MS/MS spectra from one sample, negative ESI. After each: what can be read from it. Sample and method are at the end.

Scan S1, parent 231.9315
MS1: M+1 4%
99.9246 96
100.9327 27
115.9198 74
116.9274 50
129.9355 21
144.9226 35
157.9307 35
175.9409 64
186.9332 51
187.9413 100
Likely inorganic or metal-containing ion. Observed at 5.5 min. Energy setting: 30.

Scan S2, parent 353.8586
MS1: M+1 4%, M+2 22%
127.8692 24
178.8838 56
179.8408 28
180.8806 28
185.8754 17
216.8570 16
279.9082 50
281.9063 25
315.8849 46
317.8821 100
Likely inorganic or metal-containing ion. Observed at 4.8 min. Energy setting: 30.

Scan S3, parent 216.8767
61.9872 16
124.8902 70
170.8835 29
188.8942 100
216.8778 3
Likely inorganic or metal-containing ion. Observed at 6.5 min. Energy setting: 30.

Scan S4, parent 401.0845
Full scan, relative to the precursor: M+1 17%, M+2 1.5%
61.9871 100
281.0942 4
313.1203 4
Formula candidates: C16H21N2O6S2- 0.21. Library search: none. Observed at 6.2 min. Energy setting: 30.

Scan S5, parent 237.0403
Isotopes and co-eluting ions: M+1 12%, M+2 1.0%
71.0126 15 C3H3O2- (C8H6O4 lost)
115.0026 11 C4H3O4- (C7H6O2 lost)
121.0284 100 C7H5O2- (C4H4O4 lost)
Tentatively 2-(benzoyloxy)butanedioic acid, O=C(O)CC(OC(=O)c1ccccc1)C(=O)O (C11H10O6, [M-H]-). Observed at 4.9 min. Energy setting: 30.
Structure candidates for C11H10O6 [M-H]-, most likely first: 2-(benzoyloxy)butanedioic acid, O=C(O)CC(OC(=O)c1ccccc1)C(=O)O 0.70 | not listed 0.30

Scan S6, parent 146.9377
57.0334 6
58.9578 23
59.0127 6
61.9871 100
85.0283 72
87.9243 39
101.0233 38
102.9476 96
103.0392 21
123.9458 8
Likely inorganic or metal-containing ion. The spectrum may be mixed. Observed at 4.6 min. Energy setting: 30.

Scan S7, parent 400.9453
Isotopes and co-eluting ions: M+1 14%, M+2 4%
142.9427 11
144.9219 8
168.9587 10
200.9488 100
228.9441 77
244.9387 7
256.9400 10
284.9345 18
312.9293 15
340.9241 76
Likely inorganic or metal-containing ion. Observed at 4.7 min. Energy setting: 30.

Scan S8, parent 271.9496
61.9871 3
78.9177 100 Br- (C8H7N3OS lost)
271.9495 2 precursor
Ion formula probably C8H7BrN3OS-. Observed at 4.4 min. Energy setting: 30.

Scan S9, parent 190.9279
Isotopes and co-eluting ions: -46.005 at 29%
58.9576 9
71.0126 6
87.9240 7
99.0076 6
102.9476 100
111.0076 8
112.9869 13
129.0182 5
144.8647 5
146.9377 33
Likely inorganic or metal-containing ion. Observed at 4.2 min. Energy setting: 30.

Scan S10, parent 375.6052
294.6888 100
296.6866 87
Likely inorganic or metal-containing ion. Observed at 4.4 min. Energy setting: 30.

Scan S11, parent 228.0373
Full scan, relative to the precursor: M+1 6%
97.0032 37 C3HN2O2- (C3H5N3O3 lost)
99.0075 16
100.0109 25
112.0107 18
112.9868 13
113.9902 26
114.0298 22 C3H4N3O2- (C3H2N2O3 lost)
140.0091 48 C4H2N3O3- (C2H4N2O2 lost)
142.0249 100 C4H4N3O3- (C2H2N2O2 lost)
185.0309 40 C5H5N4O4- (HNCO lost)
Ion formula probably C6H6N5O5-. Observed at 5.9 min. Energy setting: 30.

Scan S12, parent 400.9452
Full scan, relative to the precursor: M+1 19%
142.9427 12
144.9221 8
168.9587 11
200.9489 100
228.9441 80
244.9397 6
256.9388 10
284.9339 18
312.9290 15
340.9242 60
Likely inorganic or metal-containing ion. Observed at 4.3 min. Energy setting: 30.

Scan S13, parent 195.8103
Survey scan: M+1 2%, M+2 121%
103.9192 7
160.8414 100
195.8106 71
Likely inorganic or metal-containing ion. Observed at 5.7 min. Energy setting: 30.

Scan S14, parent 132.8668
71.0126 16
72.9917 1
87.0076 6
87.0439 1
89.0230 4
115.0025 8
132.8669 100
No formula scored well. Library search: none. The spectrum may be mixed. Observed at 6.3 min. Energy setting: 30.

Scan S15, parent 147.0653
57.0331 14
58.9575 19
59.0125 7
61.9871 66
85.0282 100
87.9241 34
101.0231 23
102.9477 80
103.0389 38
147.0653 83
Ion formula C6H11O4-; adduct and structure open. The spectrum may be mixed. Observed at 4.5 min. Energy setting: 30.

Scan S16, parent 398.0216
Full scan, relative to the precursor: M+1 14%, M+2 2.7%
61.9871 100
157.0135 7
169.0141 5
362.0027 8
Formula candidates: C15H14NO8P2- 0.30; C14H13N3O7PS- 0.18. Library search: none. Observed at 6.3 min. Energy setting: 30.

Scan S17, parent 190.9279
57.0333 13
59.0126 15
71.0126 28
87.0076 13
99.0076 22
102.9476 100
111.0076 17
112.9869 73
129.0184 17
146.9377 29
Likely inorganic or metal-containing ion. A better scan would help confirm this. The spectrum may be mixed. Observed at 4.5 min. Energy setting: 30.

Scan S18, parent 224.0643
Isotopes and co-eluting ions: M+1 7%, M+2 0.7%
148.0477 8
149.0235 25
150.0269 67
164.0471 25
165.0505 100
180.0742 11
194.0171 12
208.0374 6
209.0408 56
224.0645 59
Ion formula C11H11O5-; adduct and structure open. The selected precursor is its M+1 isotope peak. Observed at 6.1 min. Energy setting: 30.

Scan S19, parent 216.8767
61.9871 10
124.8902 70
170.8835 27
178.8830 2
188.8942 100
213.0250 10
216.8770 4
Likely inorganic or metal-containing ion. Observed at 5.7 min. Energy setting: 30.

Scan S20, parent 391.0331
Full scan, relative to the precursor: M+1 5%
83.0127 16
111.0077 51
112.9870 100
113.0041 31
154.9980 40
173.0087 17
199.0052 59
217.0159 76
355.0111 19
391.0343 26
No formula scored well. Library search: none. Observed at 4.3 min. Energy setting: 30.

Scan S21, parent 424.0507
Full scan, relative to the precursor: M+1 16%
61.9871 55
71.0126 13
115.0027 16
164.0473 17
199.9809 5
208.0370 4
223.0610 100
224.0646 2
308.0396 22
No formula scored well. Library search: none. Observed at 6.2 min. Energy setting: 30.

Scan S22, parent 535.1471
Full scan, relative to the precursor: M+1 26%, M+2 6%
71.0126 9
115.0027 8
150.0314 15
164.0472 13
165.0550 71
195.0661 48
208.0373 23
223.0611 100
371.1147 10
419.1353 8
Ion formula C25H27O13-; adduct and structure open. Observed at 6.3 min. Energy setting: 30.

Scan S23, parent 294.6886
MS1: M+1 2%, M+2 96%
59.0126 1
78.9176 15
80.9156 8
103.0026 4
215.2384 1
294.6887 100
Likely inorganic or metal-containing ion. Observed at 4.3 min. Energy setting: 30.

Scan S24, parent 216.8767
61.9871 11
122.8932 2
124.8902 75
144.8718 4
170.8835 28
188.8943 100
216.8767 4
Likely inorganic or metal-containing ion. Observed at 5.2 min. Energy setting: 30.

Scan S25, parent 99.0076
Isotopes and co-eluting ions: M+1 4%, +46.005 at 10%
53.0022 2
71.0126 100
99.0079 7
Neutral losses: CO to 71.0126. No formula scored well. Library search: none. Observed at 6.6 min. Energy setting: 30.

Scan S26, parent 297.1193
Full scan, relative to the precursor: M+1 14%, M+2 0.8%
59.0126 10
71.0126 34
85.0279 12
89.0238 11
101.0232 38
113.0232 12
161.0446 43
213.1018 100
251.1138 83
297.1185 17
Ion formula C11H21O9-; adduct and structure open. Observed at 5.2 min. Energy setting: 30.

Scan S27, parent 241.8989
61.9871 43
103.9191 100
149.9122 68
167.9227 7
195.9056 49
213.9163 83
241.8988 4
Likely inorganic or metal-containing ion. Observed at 5.2 min. Energy setting: 30.

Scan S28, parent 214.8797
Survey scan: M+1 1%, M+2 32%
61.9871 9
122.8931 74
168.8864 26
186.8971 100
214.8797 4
Likely inorganic or metal-containing ion. Observed at 5.9 min. Energy setting: 30.

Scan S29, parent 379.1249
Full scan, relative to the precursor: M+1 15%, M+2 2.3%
59.0125 91 C2H3O2-
71.0125 64 C3H3O2-
89.0233 100 C3H5O3-
101.0234 33 C4H5O3-
113.0233 33 C5H5O3-
119.0339 34 C4H7O4-
131.0331 5 C5H7O4-
143.0341 5 C6H7O4-
179.0554 29 C6H11O6-
205.0529 6
C15H23O11-; most likely C14H22O9 as [M+HCOO]-. No structure assigned. Observed at 4.8 min. Energy setting: 30.

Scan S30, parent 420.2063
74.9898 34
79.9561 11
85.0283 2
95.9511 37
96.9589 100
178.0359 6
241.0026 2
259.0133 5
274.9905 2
Formula candidates: C19H34NO7S- 0.34. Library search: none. The spectrum may be mixed. Observed at 5.8 min. Energy setting: 30.

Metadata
Sample origin: Arabidopsis thaliana
MS platform: Thermo Q Exactive HF hybrid Orbitrap
This injection: material: plant tissue; method: HILIC amide, negative mode
Dataset: Arabidopsis Nit1 knockout metabolomics
